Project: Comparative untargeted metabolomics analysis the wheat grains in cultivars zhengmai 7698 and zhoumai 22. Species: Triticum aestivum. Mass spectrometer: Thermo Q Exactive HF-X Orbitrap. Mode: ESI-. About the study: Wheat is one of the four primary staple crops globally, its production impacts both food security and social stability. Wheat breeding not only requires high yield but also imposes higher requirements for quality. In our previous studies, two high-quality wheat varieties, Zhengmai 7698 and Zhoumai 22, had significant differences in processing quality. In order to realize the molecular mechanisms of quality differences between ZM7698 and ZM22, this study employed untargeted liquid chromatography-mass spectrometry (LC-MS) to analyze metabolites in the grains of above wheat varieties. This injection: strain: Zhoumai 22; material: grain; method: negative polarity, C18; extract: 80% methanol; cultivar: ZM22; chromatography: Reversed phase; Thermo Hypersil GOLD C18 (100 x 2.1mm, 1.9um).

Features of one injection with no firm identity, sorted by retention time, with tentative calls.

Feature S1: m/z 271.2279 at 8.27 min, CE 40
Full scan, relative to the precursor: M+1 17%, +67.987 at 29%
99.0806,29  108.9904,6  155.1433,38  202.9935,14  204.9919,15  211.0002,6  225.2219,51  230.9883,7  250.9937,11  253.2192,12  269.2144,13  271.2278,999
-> Losses from the precursor: CH2O2 to 225.2219.

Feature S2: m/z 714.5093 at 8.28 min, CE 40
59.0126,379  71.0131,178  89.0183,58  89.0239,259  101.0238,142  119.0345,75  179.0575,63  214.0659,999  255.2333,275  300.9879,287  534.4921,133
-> The ion is C39H73NO8P-. A better scan would help confirm this. The spectrum may be mixed.

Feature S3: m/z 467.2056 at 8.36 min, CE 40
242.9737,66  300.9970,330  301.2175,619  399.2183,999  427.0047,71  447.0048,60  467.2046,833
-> Ion formula probably C25H32NaO7-. Another ion of the same compound would help confirm this. The spectrum may be mixed.
